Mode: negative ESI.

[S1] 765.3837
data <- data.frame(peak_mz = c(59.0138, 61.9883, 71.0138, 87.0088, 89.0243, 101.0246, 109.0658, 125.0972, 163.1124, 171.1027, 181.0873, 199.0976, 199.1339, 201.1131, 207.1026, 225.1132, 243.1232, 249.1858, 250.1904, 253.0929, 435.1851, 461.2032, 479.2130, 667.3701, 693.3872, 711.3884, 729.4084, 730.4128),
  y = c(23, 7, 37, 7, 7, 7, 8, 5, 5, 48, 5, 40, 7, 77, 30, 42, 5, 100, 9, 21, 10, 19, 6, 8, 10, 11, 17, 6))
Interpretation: Neutral losses: HCl to 729.4084. Low-mass fragments fit 109.0658 C7H9O-, 101.0246 C4H5O3-, 89.0243 C3H5O3-, 87.0088 C3H3O3-, 71.0138 C3H3O2-, 59.0138 C2H3O2-. No confident formula. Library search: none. CE 27.5.

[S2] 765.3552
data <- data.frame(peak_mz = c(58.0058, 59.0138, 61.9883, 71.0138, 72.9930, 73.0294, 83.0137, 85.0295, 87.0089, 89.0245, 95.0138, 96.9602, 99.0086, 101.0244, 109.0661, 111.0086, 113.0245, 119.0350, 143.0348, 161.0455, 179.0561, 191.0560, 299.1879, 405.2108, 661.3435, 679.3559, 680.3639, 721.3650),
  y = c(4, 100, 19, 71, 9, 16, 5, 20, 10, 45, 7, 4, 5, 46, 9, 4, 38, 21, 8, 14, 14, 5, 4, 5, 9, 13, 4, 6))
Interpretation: Tentative composition C35H57O18-. CE 27.5.
Fragment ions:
- 721.3650 = C34H57O16- (loss of CO2)
- 679.3559 = C32H55O15- (loss of C3H2O3)
- 299.1879 = C16H27O5-
- 191.0560 = C7H11O6-
- 179.0561 = C6H11O6-
- 161.0455 = C6H9O5-
- 143.0348 = C6H7O4-
- 119.0350 = C4H7O4-
- 113.0245 = C5H5O3-
- 111.0086 = C5H3O3-
- 109.0661 = C7H9O-
- 101.0244 = C4H5O3-
- 99.0086 = C4H3O3-
- 95.0138 = C5H3O2-
- 89.0245 = C3H5O3-
- 87.0089 = C3H3O3-
- 85.0295 = C4H5O2-
- 83.0137 = C4H3O2-
- 73.0294 = C3H5O2-
- 72.9930 = C2HO3-
- 71.0138 = C3H3O2-
- 59.0138 = C2H3O2-

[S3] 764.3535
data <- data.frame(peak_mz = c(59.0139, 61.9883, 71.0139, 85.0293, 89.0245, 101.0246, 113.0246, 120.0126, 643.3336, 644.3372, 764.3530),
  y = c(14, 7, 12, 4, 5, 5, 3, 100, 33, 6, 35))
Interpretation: Low-mass fragments fit 71.0139 C3H3O2-, 59.0139 C2H3O2-. No confident formula. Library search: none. CE 27.5.

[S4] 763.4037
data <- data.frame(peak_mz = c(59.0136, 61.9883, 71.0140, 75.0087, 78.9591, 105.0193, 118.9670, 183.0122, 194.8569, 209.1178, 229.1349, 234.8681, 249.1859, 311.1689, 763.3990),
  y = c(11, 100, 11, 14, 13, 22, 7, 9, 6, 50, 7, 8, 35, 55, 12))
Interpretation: Low-mass fragments fit 105.0193 C3H5O4-, 75.0087 C2H3O3-, 71.0140 C3H3O2-, 59.0136 C2H3O2-. No confident formula. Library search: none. CE 27.5.

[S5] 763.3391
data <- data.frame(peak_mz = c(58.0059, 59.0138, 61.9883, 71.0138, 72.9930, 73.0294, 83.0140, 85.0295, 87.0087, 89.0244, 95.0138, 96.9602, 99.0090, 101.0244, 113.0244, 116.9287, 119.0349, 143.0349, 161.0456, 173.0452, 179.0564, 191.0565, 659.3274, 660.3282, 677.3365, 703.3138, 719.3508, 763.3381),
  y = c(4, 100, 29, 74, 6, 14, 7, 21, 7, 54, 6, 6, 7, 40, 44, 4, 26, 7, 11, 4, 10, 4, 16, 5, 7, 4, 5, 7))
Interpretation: Tentative composition C35H55O18-. CE 27.5.
Fragment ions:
- 763.3381 = C35H55O18- (precursor)
- 719.3508 = C34H55O16- (loss of CO2)
- 191.0565 = C7H11O6-
- 179.0564 = C6H11O6-
- 173.0452 = C7H9O5-
- 161.0456 = C6H9O5-
- 143.0349 = C6H7O4-
- 119.0349 = C4H7O4-
- 113.0244 = C5H5O3-
- 101.0244 = C4H5O3-
- 99.0090 = C4H3O3-
- 95.0138 = C5H3O2-
- 89.0244 = C3H5O3-
- 87.0087 = C3H3O3-
- 85.0295 = C4H5O2-
- 83.0140 = C4H3O2-
- 73.0294 = C3H5O2-
- 72.9930 = C2HO3-
- 71.0138 = C3H3O2-
- 59.0138 = C2H3O2-

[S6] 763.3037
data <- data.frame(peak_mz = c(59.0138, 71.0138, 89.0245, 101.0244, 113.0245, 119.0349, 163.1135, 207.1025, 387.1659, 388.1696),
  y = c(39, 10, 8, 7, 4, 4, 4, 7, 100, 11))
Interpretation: Tentative composition C34H51O19-. CE 27.5.
Fragment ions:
- 387.1659 = C18H27O9-
- 207.1025 = C12H15O3-
- 163.1135 = C11H15O-
- 101.0244 = C4H5O3-
- 89.0245 = C3H5O3-
- 71.0138 = C3H3O2-
- 59.0138 = C2H3O2-

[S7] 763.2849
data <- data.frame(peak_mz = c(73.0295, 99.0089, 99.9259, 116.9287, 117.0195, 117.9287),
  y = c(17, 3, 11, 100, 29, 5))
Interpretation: Low-mass fragments fit 117.0195 C4H5O4-, 73.0295 C3H5O2-. No confident formula. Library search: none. CE 27.5.

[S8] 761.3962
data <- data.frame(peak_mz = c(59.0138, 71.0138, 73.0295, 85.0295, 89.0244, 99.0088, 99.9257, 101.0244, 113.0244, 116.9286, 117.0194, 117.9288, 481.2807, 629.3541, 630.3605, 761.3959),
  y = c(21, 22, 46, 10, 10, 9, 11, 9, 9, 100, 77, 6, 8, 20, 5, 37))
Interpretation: Tentative composition C37H61O16-. CE 27.5.
Fragment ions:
- 761.3959 = C37H61O16- (precursor)
- 629.3541 = C32H53O12- (loss of C5H8O4)
- 481.2807 = C26H41O8-
- 117.0194 = C4H5O4-
- 113.0244 = C5H5O3-
- 101.0244 = C4H5O3-
- 99.0088 = C4H3O3-
- 89.0244 = C3H5O3-
- 85.0295 = C4H5O2-
- 73.0295 = C3H5O2-
- 71.0138 = C3H3O2-
- 59.0138 = C2H3O2-

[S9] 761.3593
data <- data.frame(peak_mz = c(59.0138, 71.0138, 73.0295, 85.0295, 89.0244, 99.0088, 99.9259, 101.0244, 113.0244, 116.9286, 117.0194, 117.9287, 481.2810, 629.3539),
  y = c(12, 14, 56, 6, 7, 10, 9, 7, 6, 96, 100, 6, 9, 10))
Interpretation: Tentative composition C36H57O17-. CE 27.5.
Fragment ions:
- 481.2810 = C26H41O8-
- 117.0194 = C4H5O4-
- 113.0244 = C5H5O3-
- 101.0244 = C4H5O3-
- 99.0088 = C4H3O3-
- 89.0244 = C3H5O3-
- 85.0295 = C4H5O2-
- 73.0295 = C3H5O2-
- 71.0138 = C3H3O2-
- 59.0138 = C2H3O2-

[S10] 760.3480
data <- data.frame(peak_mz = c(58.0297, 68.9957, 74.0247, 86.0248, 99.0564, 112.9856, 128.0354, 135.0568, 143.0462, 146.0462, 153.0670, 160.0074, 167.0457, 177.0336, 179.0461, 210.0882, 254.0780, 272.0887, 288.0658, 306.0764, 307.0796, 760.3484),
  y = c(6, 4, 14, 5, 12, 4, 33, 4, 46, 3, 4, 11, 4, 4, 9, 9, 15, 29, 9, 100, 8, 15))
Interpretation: Low-mass fragments fit 143.0462 C5H7N2O3-, 128.0354 C5H6NO3-, 99.0564 C4H7N2O-, 74.0247 C2H4NO2-, 58.0297 C2H4NO-. No confident formula. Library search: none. CE 27.5.

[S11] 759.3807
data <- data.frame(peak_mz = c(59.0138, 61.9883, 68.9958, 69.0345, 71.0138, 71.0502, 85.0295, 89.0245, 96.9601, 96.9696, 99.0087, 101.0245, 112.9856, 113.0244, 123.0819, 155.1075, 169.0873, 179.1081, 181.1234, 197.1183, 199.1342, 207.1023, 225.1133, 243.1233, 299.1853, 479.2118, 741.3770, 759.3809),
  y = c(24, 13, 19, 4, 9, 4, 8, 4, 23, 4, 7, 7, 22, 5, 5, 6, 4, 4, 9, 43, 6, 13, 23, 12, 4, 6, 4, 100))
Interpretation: Tentative composition C37H59O16-. CE 27.5.
Fragment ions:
- 759.3809 = C37H59O16- (precursor)
- 225.1133 = C12H17O4-
- 207.1023 = C12H15O3-
- 199.1342 = C11H19O3-
- 197.1183 = C11H17O3-
- 181.1234 = C11H17O2-
- 179.1081 = C11H15O2-
- 169.0873 = C9H13O3-
- 155.1075 = C9H15O2-
- 123.0819 = C8H11O-
- 113.0244 = C5H5O3-
- 101.0245 = C4H5O3-
- 99.0087 = C4H3O3-
- 89.0245 = C3H5O3-
- 85.0295 = C4H5O2-
- 71.0502 = C4H7O-
- 71.0138 = C3H3O2-
- 69.0345 = C4H5O-
- 59.0138 = C2H3O2-

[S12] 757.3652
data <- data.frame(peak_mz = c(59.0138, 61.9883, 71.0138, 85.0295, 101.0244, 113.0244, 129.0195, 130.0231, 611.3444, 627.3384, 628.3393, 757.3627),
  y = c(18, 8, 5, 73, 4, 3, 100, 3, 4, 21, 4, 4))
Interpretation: Tentative composition C37H57O16-. CE 27.5.
Fragment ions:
- 757.3627 = C37H57O16- (precursor)
- 627.3384 = C32H51O12- (loss of C5H6O4)
- 129.0195 = C5H5O4-
- 85.0295 = C4H5O2-
- 71.0138 = C3H3O2-
- 59.0138 = C2H3O2-

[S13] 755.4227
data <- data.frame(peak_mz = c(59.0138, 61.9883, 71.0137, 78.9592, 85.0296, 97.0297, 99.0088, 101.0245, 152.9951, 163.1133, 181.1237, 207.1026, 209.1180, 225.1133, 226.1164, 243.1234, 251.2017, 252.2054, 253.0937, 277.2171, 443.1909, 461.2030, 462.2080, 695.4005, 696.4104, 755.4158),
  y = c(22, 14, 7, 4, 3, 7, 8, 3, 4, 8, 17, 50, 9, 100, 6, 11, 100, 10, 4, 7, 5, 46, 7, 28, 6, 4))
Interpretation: Tentative composition C39H63O14-. CE 27.5.
Fragment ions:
- 755.4158 = C39H63O14- (precursor)
- 461.2030 = C21H33O11-
- 253.0937 = C9H17O8-
- 251.2017 = C16H27O2-
- 225.1133 = C12H17O4-
- 209.1180 = C12H17O3-
- 207.1026 = C12H15O3-
- 181.1237 = C11H17O2-
- 163.1133 = C11H15O-
- 99.0088 = C4H3O3-
- 97.0297 = C5H5O2-
- 71.0137 = C3H3O2-
- 59.0138 = C2H3O2-

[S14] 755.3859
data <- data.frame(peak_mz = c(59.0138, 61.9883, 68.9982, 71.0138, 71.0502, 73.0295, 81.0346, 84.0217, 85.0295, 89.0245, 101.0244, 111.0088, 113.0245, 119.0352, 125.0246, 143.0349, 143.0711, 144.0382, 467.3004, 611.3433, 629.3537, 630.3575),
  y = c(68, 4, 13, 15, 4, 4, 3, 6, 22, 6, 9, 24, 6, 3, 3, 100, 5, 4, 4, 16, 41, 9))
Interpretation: Ion C38H59O15-, likely [M-H]- of C38H60O15; structure open. CE 27.5.
Fragment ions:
- 143.0711 = C7H11O3-
- 143.0349 = C6H7O4-
- 113.0245 = C5H5O3-
- 111.0088 = C5H3O3-
- 101.0244 = C4H5O3-
- 89.0245 = C3H5O3-
- 85.0295 = C4H5O2-
- 71.0502 = C4H7O-
- 71.0138 = C3H3O2-
- 68.9982 = C3HO2-
- 59.0138 = C2H3O2-

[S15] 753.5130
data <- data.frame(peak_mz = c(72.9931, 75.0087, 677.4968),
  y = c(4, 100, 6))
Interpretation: Low-mass fragments fit 75.0087 C2H3O3-. Ranked ion formulas (unconfirmed): C37H73N2O13- (score 0.33, explains 93%). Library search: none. CE 27.5.

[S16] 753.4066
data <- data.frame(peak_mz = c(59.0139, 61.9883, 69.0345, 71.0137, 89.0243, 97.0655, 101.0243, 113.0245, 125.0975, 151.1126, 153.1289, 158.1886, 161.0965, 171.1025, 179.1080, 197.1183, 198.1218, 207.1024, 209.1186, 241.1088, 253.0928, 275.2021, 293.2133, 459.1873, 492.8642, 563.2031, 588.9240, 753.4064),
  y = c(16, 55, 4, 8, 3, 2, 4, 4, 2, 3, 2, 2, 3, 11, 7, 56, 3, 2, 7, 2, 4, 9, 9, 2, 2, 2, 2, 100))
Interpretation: Tentative composition C39H61O14-. CE 27.5.
Fragment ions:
- 753.4064 = C39H61O14- (precursor)
- 293.2133 = C18H29O3-
- 275.2021 = C18H27O2-
- 253.0928 = C9H17O8-
- 209.1186 = C12H17O3-
- 197.1183 = C11H17O3-
- 179.1080 = C11H15O2-
- 171.1025 = C9H15O3-
- 153.1289 = C10H17O-
- 151.1126 = C10H15O-
- 113.0245 = C5H5O3-
- 101.0243 = C4H5O3-
- 97.0655 = C6H9O-
- 89.0243 = C3H5O3-
- 71.0137 = C3H3O2-
- 69.0345 = C4H5O-
- 59.0139 = C2H3O2-

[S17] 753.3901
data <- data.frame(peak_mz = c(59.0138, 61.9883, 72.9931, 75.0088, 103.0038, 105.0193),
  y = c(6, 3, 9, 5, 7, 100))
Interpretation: Low-mass fragments fit 105.0193 C3H5O4-, 103.0038 C3H3O4-, 72.9931 C2HO3-, 59.0138 C2H3O2-. No confident formula. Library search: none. CE 27.5.

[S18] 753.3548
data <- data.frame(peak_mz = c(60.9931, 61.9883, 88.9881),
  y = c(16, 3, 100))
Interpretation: Ranked ion formulas (unconfirmed): C47H49N2O7- (score 0.36, explains 95%). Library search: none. CE 27.5.

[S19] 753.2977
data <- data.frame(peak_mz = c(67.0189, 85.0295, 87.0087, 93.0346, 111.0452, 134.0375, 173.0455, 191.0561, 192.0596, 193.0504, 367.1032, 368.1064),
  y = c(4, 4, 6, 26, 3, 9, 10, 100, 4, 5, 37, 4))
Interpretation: Tentative composition C36H49O17-. CE 27.5.
Fragment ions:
- 193.0504 = C10H9O4-
- 191.0561 = C7H11O6-
- 173.0455 = C7H9O5-
- 93.0346 = C6H5O-
- 87.0087 = C3H3O3-
- 85.0295 = C4H5O2-

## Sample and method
Source given for the study: Lycium chinense
Acquired on: Q Exactive
Title: Reference metabolome of Lycium chinense, several tissues, redundant spectra removed
